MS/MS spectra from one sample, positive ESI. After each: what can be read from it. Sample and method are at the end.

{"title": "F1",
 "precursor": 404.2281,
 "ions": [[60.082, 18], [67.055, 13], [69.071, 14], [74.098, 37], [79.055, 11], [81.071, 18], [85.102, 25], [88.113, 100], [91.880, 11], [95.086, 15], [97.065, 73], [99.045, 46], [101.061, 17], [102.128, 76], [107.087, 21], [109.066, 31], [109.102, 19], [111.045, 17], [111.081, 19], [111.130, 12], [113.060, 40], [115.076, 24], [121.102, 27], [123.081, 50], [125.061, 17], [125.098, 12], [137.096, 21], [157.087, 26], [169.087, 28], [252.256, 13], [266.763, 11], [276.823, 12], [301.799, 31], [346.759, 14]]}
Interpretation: Tentative formulas, best first: C19H34NO8+ (score 0.84, explains 82%). If C19H34NO8+: main product ions: 169.087 C9H13O3+, 157.087 C8H13O3+, 137.096 C9H13O+, 125.098 C8H13O+, 125.061 C7H9O2+, 123.081 C8H11O+, 121.102 C9H13+, 115.076 C6H11O2+, 113.060 C6H9O2+, 111.081 C7H11O+, 111.045 C6H7O2+, 109.102 C8H13+, 109.066 C7H9O+, 107.087 C8H11+, 101.061 C5H9O2+, 99.045 C5H7O2+, 97.065 C6H9O+, 95.086 C7H11+, 85.102 C6H13+, 81.071 C6H9+, 79.055 C6H7+, 69.071 C5H9+, 67.055 C5H7+. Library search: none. The spectrum may be mixed. Eluted at 0.5 min. CE 40.

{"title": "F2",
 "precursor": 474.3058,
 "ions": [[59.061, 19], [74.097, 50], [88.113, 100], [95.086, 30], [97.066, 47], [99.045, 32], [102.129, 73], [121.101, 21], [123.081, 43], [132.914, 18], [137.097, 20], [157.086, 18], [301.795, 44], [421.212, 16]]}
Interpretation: Small ions: 137.097 C9H13O+, 123.081 C8H11O+, 102.129 C6H16N+, 99.045 C5H7O2+, 97.066 C6H9O+, 95.086 C7H11+, 88.113 C5H14N+. Formula: undetermined. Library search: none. The spectrum may be mixed. Eluted at 0.6 min. CE 40.

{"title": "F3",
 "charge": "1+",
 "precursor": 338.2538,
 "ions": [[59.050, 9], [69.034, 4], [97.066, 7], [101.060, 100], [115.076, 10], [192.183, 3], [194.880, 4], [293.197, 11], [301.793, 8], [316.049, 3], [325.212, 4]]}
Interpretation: Tentative composition C16H36NO6+. Eluted at 0.5 min. CE 40.
Assigned peaks: m/z 59.050 C3H7O+; m/z 97.066 C6H9O+; m/z 101.060 C5H9O2+; m/z 115.076 C6H11O2+

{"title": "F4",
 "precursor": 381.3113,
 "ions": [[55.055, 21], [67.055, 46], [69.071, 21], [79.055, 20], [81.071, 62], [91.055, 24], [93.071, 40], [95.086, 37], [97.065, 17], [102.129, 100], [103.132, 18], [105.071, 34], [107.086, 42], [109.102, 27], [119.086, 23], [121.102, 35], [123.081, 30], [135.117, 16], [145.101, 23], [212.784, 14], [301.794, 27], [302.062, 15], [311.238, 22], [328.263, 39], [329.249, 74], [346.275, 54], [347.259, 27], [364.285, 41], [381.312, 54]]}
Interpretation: Small ions: 123.081 C8H11O+, 121.102 C9H13+, 119.086 C9H11+, 109.102 C8H13+, 107.086 C8H11+, 105.071 C8H9+, 102.129 C6H16N+, 97.065 C6H9O+, 95.086 C7H11+, 93.071 C7H9+, 91.055 C7H7+, 81.071 C6H9+. Formula: undetermined. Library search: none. Eluted at 0.6 min. CE 40.

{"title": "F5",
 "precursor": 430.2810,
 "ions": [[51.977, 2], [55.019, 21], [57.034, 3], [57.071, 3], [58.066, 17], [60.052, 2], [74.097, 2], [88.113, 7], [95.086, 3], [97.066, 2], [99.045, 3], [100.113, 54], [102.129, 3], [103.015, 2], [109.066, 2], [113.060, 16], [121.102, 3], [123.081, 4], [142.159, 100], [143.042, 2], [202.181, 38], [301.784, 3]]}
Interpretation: Tentative composition C22H40NO7+. Another ion of the same compound would help confirm this. The spectrum may be mixed. Eluted at 0.6 min. CE 40.
Assigned peaks: m/z 55.019 C3H3O+; m/z 58.066 C3H8N+; m/z 88.113 C5H14N+; m/z 100.113 C6H14N+; m/z 113.060 C6H9O2+; m/z 142.159 C9H20N+; m/z 202.181 C11H24NO2+

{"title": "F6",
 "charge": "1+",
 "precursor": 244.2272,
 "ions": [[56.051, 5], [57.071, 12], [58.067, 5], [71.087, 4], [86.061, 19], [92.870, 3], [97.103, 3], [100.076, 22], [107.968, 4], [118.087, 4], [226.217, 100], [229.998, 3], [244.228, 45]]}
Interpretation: Losses from the precursor: H2O to 226.217. Small ions: 100.076 C5H10NO+, 86.061 C4H8NO+. Formula: undetermined. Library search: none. Eluted at 0.6 min. CE 40.

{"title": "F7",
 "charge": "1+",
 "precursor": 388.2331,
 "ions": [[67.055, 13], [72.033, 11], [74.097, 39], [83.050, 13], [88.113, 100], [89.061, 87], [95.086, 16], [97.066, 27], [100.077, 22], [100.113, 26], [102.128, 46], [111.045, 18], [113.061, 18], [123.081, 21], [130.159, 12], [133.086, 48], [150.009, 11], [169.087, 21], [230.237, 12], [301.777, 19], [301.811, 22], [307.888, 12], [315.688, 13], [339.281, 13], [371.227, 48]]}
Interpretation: Tentative composition C19H34NO7+. The spectrum may be mixed. Eluted at 0.5 min. CE 40.
Assigned peaks: m/z 67.055 C5H7+; m/z 74.097 C4H12N+; m/z 83.050 C5H7O+; m/z 88.113 C5H14N+; m/z 89.061 C4H9O2+; m/z 95.086 C7H11+; m/z 97.066 C6H9O+; m/z 100.077 C5H10NO+; m/z 100.113 C6H14N+; m/z 102.128 C6H16N+; m/z 111.045 C6H7O2+; m/z 113.061 C6H9O2+; m/z 123.081 C8H11O+; m/z 130.159 C8H20N+; m/z 133.086 C6H13O3+; m/z 169.087 C9H13O3+

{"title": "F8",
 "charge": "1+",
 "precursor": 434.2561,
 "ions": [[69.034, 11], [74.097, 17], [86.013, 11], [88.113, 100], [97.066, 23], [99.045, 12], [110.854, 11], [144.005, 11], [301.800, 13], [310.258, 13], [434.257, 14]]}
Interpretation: Small ions: 99.045 C5H7O2+, 97.066 C6H9O+, 88.113 C5H14N+, 74.097 C4H12N+, 69.034 C4H5O+. Formula: undetermined. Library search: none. The spectrum may be mixed. Eluted at 0.6 min. CE 40.

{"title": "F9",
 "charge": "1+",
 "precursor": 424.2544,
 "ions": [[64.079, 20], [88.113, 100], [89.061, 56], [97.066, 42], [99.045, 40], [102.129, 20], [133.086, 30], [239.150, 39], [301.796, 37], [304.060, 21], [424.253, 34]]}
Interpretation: Tentative composition C19H38NO9+. Another ion of the same compound would help confirm this. Eluted at 0.5 min. CE 40.
Assigned peaks: m/z 88.113 C5H14N+; m/z 89.061 C4H9O2+; m/z 97.066 C6H9O+; m/z 99.045 C5H7O2+; m/z 102.129 C6H16N+; m/z 133.086 C6H13O3+; m/z 239.150 C10H23O6+; m/z 424.253 C19H38NO9+ (precursor)

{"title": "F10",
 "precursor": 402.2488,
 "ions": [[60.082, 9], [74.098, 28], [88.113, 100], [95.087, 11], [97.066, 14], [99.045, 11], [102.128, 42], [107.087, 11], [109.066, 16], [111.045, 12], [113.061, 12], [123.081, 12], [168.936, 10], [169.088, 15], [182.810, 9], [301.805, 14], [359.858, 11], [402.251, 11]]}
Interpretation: Small ions: 113.061 C6H9O2+, 111.045 C6H7O2+, 109.066 C7H9O+, 107.087 C8H11+, 102.128 C6H16N+, 99.045 C5H7O2+, 97.066 C6H9O+, 88.113 C5H14N+. Formula: undetermined. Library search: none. Eluted at 0.5 min. CE 40.

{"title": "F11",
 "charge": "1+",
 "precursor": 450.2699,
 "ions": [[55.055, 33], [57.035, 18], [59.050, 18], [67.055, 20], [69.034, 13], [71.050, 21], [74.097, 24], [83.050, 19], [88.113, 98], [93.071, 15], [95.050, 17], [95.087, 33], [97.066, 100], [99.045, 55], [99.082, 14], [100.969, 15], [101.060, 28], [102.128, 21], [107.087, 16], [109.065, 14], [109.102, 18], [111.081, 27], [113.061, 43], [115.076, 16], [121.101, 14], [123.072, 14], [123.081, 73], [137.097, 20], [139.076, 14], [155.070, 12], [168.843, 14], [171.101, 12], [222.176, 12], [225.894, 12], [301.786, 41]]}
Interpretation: Tentative composition C21H40NO9+. The spectrum may be mixed. Eluted at 0.5 min. CE 40.
Assigned peaks: m/z 55.055 C4H7+; m/z 57.035 C3H5O+; m/z 59.050 C3H7O+; m/z 67.055 C5H7+; m/z 69.034 C4H5O+; m/z 71.050 C4H7O+; m/z 83.050 C5H7O+; m/z 93.071 C7H9+; m/z 95.050 C6H7O+; m/z 95.087 C7H11+; m/z 97.066 C6H9O+; m/z 99.045 C5H7O2+; m/z 99.082 C6H11O+; m/z 101.060 C5H9O2+; m/z 107.087 C8H11+; m/z 109.065 C7H9O+; m/z 109.102 C8H13+; m/z 111.081 C7H11O+; m/z 113.061 C6H9O2+; m/z 115.076 C6H11O2+; m/z 123.081 C8H11O+; m/z 137.097 C9H13O+; m/z 139.076 C8H11O2+

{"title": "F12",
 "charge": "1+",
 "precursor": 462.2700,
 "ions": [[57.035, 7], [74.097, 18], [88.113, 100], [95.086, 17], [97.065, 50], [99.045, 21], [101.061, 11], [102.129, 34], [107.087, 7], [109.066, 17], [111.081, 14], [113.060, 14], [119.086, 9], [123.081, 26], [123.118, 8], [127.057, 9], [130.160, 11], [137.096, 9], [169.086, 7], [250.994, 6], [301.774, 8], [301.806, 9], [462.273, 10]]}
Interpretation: Tentative formulas, best first: C22H40NO9+ (score 0.83, explains 79%). If C22H40NO9+: fragments: 169.086 C9H13O3+, 137.096 C9H13O+, 123.118 C9H15+, 123.081 C8H11O+, 119.086 C9H11+, 113.060 C6H9O2+, 111.081 C7H11O+, 109.066 C7H9O+, 107.087 C8H11+, 101.061 C5H9O2+, 99.045 C5H7O2+, 97.065 C6H9O+, 95.086 C7H11+, 57.035 C3H5O+. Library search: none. Eluted at 0.5 min. CE 40.

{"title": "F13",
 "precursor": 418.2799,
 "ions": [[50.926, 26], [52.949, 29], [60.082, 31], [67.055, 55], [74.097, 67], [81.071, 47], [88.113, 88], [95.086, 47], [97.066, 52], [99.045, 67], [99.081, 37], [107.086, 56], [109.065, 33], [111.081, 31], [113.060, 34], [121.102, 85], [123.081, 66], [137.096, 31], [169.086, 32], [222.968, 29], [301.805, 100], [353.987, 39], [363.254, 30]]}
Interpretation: Tentative composition C21H40NO7+. The call may need more than this one scan. The spectrum may be mixed. Eluted at 0.6 min. CE 40.
Assigned peaks: m/z 67.055 C5H7+; m/z 81.071 C6H9+; m/z 95.086 C7H11+; m/z 97.066 C6H9O+; m/z 99.045 C5H7O2+; m/z 99.081 C6H11O+; m/z 107.086 C8H11+; m/z 109.065 C7H9O+; m/z 111.081 C7H11O+; m/z 113.060 C6H9O2+; m/z 121.102 C9H13+; m/z 123.081 C8H11O+; m/z 137.096 C9H13O+; m/z 169.086 C9H13O3+

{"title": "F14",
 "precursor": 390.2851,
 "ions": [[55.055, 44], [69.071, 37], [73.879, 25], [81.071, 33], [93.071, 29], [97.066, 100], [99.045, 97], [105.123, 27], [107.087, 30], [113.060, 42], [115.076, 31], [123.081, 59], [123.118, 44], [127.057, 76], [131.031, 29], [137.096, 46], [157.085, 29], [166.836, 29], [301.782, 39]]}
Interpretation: Tentative composition C20H40NO6+. The spectrum may be mixed. Eluted at 0.6 min. CE 40.
Candidates for C20H36O6 [M+NH4]+, with the chance of each: 0.35 8,8a-Deoxyoleandolide, CC1CC(C)C(O)C(C)C(O)C(C)C(=O)OC(C)C(C)C(O)C(C)C1=O; 0.05 CCC1OC(=O)C(C)C(O)C(C)C(O)C(C)CC(C)C(=O)CC(O)C1C; 0.04 CCC1OC(=O)CC(O)C(C)C(O)C(C)CC(C)C(=O)C(C)C(O)C1C; 0.04 CCC1OC(=O)C(C)C(O)C(C)C(O)CCC(C)C(=O)C(C)C(O)C1C; 0.03 CCC1OC(=O)C(C)C(O)C(C)C(O)C(C)CC(C)C(=O)C(O)CC1C; 0.49 none of these
Assigned peaks: m/z 55.055 C4H7+; m/z 69.071 C5H9+; m/z 81.071 C6H9+; m/z 93.071 C7H9+; m/z 97.066 C6H9O+; m/z 99.045 C5H7O2+; m/z 107.087 C8H11+; m/z 113.060 C6H9O2+; m/z 115.076 C6H11O2+; m/z 123.081 C8H11O+; m/z 123.118 C9H15+; m/z 137.096 C9H13O+

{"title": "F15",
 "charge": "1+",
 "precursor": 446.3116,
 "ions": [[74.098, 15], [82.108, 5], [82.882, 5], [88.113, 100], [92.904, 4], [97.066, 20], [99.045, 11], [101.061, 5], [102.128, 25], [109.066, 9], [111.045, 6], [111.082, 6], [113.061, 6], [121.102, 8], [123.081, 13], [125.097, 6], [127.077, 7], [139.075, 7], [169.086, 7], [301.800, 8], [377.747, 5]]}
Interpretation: Tentative composition C23H44NO7+. The spectrum may be mixed. Eluted at 0.5 min. CE 40.
Assigned peaks: m/z 74.098 C4H12N+; m/z 88.113 C5H14N+; m/z 97.066 C6H9O+; m/z 99.045 C5H7O2+; m/z 101.061 C5H9O2+; m/z 102.128 C6H16N+; m/z 109.066 C7H9O+; m/z 111.045 C6H7O2+; m/z 111.082 C7H11O+; m/z 113.061 C6H9O2+; m/z 121.102 C9H13+; m/z 123.081 C8H11O+; m/z 125.097 C8H13O+; m/z 127.077 C7H11O2+; m/z 139.075 C8H11O2+; m/z 169.086 C9H13O3+

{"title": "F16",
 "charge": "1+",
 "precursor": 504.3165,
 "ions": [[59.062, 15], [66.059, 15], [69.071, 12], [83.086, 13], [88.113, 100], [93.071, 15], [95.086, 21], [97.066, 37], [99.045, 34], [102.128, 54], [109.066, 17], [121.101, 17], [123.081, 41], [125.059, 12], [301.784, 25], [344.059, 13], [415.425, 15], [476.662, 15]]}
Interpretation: Tentative formulas, best first: C25H46NO9+ (score 0.64, explains 59%). If C25H46NO9+: assigned ions: 123.081 C8H11O+, 121.101 C9H13+, 109.066 C7H9O+, 99.045 C5H7O2+, 97.066 C6H9O+, 95.086 C7H11+, 93.071 C7H9+, 83.086 C6H11+, 69.071 C5H9+. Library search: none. Eluted at 0.6 min. CE 40.

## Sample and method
Mass spectrometer: Thermo Q Exactive HF hybrid Orbitrap
Study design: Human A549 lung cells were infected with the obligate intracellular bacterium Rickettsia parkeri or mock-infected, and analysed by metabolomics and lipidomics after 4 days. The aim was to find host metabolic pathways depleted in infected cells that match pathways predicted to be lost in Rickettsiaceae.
This injection: run type: blank
Title: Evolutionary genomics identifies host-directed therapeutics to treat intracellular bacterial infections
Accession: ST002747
